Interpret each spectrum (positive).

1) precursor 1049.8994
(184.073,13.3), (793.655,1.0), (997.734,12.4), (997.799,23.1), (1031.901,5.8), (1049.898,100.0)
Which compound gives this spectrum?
Peaks explained: 793.655 C47H90N2O5P+, 184.073 C5H15NO4P+. Best ion formula, uncertain: C63H122N2O7P+. Eluted at 9.9 min.

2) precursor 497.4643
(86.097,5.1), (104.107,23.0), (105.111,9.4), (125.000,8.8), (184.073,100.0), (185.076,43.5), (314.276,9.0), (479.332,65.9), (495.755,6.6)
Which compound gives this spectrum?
Low-mass fragments fit 104.107 C5H14NO+, 86.097 C5H12N+. Eluted at 1.7 min.

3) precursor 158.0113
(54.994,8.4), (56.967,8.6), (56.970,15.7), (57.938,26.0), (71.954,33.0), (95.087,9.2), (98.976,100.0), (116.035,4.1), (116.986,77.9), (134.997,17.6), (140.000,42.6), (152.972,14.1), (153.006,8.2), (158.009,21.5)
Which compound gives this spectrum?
Reads as inorganic or metal-containing ion. Confidence 0.80. Eluted at 9.1 min.

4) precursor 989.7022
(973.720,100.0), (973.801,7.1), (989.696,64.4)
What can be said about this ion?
Composition C63H98KO6+; not identified further. Another ion of the same compound would help confirm this. Eluted at 9.9 min.

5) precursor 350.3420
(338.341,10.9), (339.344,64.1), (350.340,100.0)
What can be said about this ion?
Best ion formula, uncertain: C23H44NO+. This spectrum alone may not be enough to confirm it. Eluted at 4.9 min.

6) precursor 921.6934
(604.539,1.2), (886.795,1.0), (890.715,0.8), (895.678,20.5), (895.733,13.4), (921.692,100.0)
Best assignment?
Best ion formula, uncertain: C59H94NaO6+. Eluted at 9.7 min.

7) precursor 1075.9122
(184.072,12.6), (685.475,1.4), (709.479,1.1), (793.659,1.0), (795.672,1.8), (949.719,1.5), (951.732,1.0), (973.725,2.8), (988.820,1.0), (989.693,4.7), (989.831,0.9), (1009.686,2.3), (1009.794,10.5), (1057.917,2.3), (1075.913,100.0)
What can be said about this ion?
Best ion formula, uncertain: C65H124N2O7P+. Eluted at 10.0 min.

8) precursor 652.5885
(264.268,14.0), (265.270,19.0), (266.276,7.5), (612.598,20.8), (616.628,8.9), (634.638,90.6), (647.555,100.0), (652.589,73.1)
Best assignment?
Reads as inorganic or metal-containing ion. Confidence 0.80. Eluted at 8.9 min.

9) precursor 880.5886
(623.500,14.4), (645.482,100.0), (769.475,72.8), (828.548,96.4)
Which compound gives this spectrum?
Best ion formula, uncertain: C45H87NO13P+. A better scan would help confirm this. Confidence 0.74. Eluted at 6.1 min.

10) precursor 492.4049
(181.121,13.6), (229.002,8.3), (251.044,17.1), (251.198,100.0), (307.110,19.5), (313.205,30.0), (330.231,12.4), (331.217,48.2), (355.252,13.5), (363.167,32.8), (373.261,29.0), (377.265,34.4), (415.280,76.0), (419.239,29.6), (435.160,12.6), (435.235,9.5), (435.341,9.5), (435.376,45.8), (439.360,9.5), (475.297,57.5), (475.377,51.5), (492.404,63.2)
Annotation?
Fragments: 475.377 C30H51O4+, 251.198 C16H27O2+, 181.121 C11H17O2+. Best ion formula, uncertain: C30H54NO4+. Some main peaks are unassigned, so the spectrum may be mixed. Eluted at 2.2 min.

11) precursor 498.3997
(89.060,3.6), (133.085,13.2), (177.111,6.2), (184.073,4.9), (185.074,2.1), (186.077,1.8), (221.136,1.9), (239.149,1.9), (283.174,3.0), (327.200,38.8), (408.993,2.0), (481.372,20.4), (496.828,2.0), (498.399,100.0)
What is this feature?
Assigned ions: 481.372 C25H53O8+, 327.200 C14H31O8+, 283.174 C12H27O7+, 177.111 C8H17O4+, 133.085 C6H13O3+, 89.060 C4H9O2+. Ion C25H56NO8+, likely [M+NH4]+ of C25H52O8; structure open. Confidence 0.96. Eluted at 1.3 min.
Structure candidates for C25H52O8 [M+NH4]+, most likely first: CCCCCCCCCCCOCCOCCOCCOCCOCCOCCOCCO (0.30); CCCCCCCCCC(C)OCCOCCOCCOCCOCCOCCOCCO (in silico) (0.06); something else (0.64)

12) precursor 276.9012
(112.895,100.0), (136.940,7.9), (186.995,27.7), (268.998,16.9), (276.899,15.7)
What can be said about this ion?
Reads as inorganic or metal-containing ion. Confidence 0.80. Eluted at 0.4 min.

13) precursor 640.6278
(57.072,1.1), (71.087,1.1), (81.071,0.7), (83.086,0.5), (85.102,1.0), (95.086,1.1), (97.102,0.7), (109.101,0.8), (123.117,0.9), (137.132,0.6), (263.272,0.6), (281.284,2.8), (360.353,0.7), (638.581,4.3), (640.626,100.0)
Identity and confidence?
Low-mass fragments fit 123.117 C9H15+, 95.086 C7H11+, 85.102 C6H13+. Eluted at 9.3 min.

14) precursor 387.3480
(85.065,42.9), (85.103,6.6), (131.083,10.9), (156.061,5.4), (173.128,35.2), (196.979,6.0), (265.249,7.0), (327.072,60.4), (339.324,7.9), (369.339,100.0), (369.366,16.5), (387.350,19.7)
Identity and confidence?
Assigned ions: 339.324 C22H43O2+, 85.065 C5H9O+. Ion C23H47O4+, likely [M+H]+ of C23H46O4; structure open. Eluted at 4.1 min.

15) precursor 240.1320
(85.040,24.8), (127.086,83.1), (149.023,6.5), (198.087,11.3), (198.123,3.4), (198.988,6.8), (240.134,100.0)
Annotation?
Assigned ions: 198.123 C9H16N3O2+, 198.087 C8H12N3O3+, 127.086 C6H11N2O+, 85.040 C3H5N2O+. Best ion formula, uncertain: C11H18N3O3+. Confidence 0.59. Eluted at 12.5 min.

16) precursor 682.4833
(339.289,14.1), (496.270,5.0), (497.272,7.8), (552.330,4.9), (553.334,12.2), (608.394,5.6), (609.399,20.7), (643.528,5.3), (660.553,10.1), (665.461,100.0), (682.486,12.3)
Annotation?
Candidate ion formulas, none certain: C38H68NO9+ 0.26. Eluted at 7.7 min.

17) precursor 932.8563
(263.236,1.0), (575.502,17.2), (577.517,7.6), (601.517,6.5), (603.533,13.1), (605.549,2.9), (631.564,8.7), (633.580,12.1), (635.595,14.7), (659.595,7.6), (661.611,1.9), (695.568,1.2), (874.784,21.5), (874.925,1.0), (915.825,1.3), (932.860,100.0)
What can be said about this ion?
Best ion formula, uncertain: C59H114NO6+. A better scan would help confirm this. Confidence 0.78. Eluted at 11.2 min.

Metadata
Sample origin: Mus musculus
Material: plasma
Time: 10 months
Treatment: maternal Western high-fat diet, no BPA
Study: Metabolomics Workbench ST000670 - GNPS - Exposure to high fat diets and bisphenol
